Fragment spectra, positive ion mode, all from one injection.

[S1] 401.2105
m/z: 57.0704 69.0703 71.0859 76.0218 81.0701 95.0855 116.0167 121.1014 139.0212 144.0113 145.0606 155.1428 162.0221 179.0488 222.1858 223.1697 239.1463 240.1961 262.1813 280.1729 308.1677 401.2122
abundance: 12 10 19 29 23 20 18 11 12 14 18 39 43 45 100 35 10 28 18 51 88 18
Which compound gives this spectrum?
C19H33N2O5S+; most likely C19H32N2O5S as [M+H]+. No structure assigned. Class: Carboxylic acids and derivatives. This scan alone may not settle the call. tR 4.7 min.
Assigned peaks: 57.0704 = C4H9+; 69.0703 = C5H9+; 71.0859 = C5H11+; 76.0218 = C2H6NS+; 81.0701 = C6H9+; 95.0855 = C7H11+; 116.0167 = C4H6NOS+; 121.1014 = C9H13+; 139.0212 = C7H7OS+; 144.0113 = C5H6NO2S+; 145.0606 = C5H9N2O3+; 155.1428 = C10H19O+; 162.0221 = C5H8NO3S+; 222.1858 = C14H24NO+ loss of C5H9NO4S; 223.1697 = C14H23O2+ loss of C5H10N2O3S; 239.1463 = C14H23OS+ loss of C5H10N2O4; 240.1961 = C14H26NO2+ loss of C5H7NO3S; 262.1813 = C16H24NO2+ loss of C3H9NO3S; 280.1729 = C16H26NOS+ loss of C3H7NO4; 308.1677 = C17H26NO2S+ loss of C2H7NO3; 401.2122 = C19H33N2O5S+ precursor

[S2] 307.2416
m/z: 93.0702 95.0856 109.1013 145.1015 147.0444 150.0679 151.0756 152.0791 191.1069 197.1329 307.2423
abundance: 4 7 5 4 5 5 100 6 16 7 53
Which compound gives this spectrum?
Tentative composition C23H31+. Another ion of the same compound would help confirm this. Much of the strong signal is not assigned to this ion. tR 4.6 min.

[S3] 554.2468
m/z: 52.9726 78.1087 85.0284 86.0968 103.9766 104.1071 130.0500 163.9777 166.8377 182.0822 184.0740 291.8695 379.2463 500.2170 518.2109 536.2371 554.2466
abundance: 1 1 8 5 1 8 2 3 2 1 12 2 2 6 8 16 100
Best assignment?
Losses from the precursor: H2O to 536.2371, 3 H2O to 500.2170. Small ions: 130.0500 C5H8NO3+, 104.1071 C5H14NO+, 86.0968 C5H12N+, 85.0284 C4H5O2+. Commonly read as 104.1071 (choline), though other structures fit. No formula scored well. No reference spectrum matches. tR 4.6 min.

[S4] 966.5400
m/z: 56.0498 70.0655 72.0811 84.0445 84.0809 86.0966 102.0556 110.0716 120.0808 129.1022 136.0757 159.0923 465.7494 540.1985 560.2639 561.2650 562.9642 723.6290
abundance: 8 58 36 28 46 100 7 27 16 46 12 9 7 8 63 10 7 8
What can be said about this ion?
Small ions: 159.0923 C10H11N2+, 136.0757 C8H10NO+, 120.0808 C8H10N+, 110.0716 C5H8N3+, 102.0556 C4H8NO2+, 86.0966 C5H12N+, 84.0809 C5H10N+, 84.0445 C4H6NO+, 72.0811 C4H10N+, 70.0655 C4H8N+, 56.0498 C3H6N+. Commonly read as 120.0808 (phenylalanine immonium), 110.0716 (histidine immonium), 86.0966 (leucine or isoleucine immonium), though other structures fit. No formula scored well. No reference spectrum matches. tR 4.7 min.

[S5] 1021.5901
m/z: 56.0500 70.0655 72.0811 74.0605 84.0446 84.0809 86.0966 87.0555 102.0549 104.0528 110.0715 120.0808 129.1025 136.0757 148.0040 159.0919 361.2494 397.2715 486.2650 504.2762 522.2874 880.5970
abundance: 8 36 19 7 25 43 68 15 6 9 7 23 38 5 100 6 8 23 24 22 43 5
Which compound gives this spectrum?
Small ions: 159.0919 C10H11N2+, 136.0757 C8H10NO+, 120.0808 C8H10N+, 110.0715 C5H8N3+, 102.0549 C4H8NO2+, 87.0555 C3H7N2O+, 86.0966 C5H12N+, 84.0809 C5H10N+, 84.0446 C4H6NO+, 74.0605 C3H8NO+, 72.0811 C4H10N+, 70.0655 C4H8N+, 56.0500 C3H6N+. Commonly read as 120.0808 (phenylalanine immonium), 86.0966 (leucine or isoleucine immonium), 84.0809 (lysine or pipecolate immonium), though other structures fit. No formula scored well. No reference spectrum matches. tR 4.6 min.

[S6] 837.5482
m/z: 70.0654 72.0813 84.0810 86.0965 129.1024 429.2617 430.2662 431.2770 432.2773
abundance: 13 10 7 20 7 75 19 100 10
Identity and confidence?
Small ions: 86.0965 C5H12N+, 84.0810 C5H10N+, 72.0813 C4H10N+, 70.0654 C4H8N+. Commonly read as 86.0965 (leucine or isoleucine immonium), though other structures fit. No formula scored well. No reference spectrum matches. tR 4.6 min.

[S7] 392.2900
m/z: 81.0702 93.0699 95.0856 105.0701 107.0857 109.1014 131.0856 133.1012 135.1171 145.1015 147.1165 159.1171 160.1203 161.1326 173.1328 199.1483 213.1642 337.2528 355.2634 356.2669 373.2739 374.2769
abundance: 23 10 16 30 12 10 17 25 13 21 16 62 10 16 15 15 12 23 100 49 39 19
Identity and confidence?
Small ions: 173.1328 C13H17+, 161.1326 C12H17+, 159.1171 C12H15+, 147.1165 C11H15+, 145.1015 C11H13+, 135.1171 C10H15+, 133.1012 C10H13+, 131.0856 C10H11+, 109.1014 C8H13+, 107.0857 C8H11+, 105.0701 C8H9+, 95.0856 C7H11+, 93.0699 C7H9+, 81.0702 C6H9+. No formula scored well. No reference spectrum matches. tR 4.7 min.

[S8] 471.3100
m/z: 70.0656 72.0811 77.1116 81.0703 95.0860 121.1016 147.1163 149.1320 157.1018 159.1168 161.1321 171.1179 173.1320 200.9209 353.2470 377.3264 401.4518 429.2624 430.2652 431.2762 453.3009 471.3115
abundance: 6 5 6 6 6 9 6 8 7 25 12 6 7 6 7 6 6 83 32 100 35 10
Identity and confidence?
Tentative composition C29H43O5+. This scan alone may not settle the call. tR 4.8 min.
Assigned peaks: 81.0703 = C6H9+; 95.0860 = C7H11+; 121.1016 = C9H13+; 147.1163 = C11H15+; 149.1320 = C11H17+; 157.1018 = C12H13+; 159.1168 = C12H15+; 161.1321 = C12H17+; 171.1179 = C13H15+; 173.1320 = C13H17+; 353.2470 = C24H33O2+ loss of C5H10O3; 429.2624 = C26H37O5+ loss of C3H6; 453.3009 = C29H41O4+ loss of H2O; 471.3115 = C29H43O5+ precursor

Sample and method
Sample origin: Mus musculus
Instrument: Q Exactive
Preparation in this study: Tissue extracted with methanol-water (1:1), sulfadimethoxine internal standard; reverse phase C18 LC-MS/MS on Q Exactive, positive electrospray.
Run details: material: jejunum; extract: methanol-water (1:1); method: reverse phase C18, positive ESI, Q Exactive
Dataset: ABX 3D Mouse Plates 1-16
